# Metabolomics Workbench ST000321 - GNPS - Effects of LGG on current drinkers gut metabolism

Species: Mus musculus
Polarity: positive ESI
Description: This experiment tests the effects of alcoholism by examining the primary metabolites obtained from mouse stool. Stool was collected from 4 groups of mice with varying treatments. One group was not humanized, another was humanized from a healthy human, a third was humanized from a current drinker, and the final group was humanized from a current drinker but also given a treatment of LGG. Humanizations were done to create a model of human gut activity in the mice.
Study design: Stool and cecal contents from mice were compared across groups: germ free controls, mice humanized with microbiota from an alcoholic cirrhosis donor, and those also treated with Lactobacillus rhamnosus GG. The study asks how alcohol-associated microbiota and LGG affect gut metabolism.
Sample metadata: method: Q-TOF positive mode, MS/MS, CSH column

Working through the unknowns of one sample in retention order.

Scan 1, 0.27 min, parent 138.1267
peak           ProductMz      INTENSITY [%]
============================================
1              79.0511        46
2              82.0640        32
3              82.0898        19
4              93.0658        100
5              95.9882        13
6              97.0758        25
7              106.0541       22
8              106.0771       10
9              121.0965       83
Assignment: Neutral losses: C4H8 to 82.0640.

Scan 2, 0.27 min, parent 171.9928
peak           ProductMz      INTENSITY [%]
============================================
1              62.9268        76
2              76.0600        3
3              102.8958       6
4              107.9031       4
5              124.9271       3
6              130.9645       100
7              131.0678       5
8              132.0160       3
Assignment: Likely inorganic or metal-containing ion. Confidence 0.65.

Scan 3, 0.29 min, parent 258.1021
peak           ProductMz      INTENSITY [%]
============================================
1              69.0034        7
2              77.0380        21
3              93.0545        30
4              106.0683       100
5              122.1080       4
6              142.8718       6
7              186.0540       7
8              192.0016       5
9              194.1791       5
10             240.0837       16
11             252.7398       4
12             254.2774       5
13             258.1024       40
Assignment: By mass alone: 93.0545 C3H9O3+, 77.0380 C6H5+.

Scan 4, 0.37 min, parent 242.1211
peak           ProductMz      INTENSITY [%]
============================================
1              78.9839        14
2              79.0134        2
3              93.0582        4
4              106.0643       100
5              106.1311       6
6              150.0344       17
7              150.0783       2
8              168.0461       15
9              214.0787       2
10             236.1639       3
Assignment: C12H20NO2S+; most likely C12H19NO2S as [M+H]+. No structure assigned. This scan alone may not settle the call. Confidence 0.90.
Peaks:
78.9839 CH3O2S+ (C11H17N lost)
106.0643 C7H8N+ (C5H12O2S lost)
168.0461 C8H10NOS+ (C4H10O lost)

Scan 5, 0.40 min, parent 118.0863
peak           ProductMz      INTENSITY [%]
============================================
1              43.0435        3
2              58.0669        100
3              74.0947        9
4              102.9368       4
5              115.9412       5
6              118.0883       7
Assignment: The ion is C5H12NO2+. Some main peaks are unassigned, so the spectrum may be mixed.

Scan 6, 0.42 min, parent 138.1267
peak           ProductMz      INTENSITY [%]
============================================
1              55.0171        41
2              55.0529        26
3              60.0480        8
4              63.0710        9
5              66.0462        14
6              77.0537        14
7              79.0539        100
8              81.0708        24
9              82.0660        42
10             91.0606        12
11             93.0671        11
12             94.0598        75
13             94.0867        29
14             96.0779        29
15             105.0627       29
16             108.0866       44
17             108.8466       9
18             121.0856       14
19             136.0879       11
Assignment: Neutral losses: C2H7N to 93.0671, C3H9N to 79.0539. By mass alone: 79.0539 C6H7+.

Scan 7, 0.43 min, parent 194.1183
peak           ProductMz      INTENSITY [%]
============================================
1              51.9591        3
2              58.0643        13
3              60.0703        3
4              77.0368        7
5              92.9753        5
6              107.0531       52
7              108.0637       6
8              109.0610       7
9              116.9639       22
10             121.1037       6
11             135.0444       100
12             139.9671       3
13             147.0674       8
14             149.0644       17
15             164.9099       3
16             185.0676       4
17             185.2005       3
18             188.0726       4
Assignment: Best ion formula, uncertain: C11H16NO2+. This scan alone may not settle the call. Confidence 0.87.
Peaks:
58.0643 C3H8N+ (C8H8O2 lost)
135.0444 C8H7O2+ (C3H9N lost)

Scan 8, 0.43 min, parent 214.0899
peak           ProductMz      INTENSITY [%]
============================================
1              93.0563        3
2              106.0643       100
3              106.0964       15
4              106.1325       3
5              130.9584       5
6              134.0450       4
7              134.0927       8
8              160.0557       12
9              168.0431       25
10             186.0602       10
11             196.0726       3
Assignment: C10H16NO2S+; most likely C10H15NO2S as [M+H]+. No structure assigned. Confidence 0.90.
Peaks:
106.0643 C7H8N+ (C3H8O2S lost)
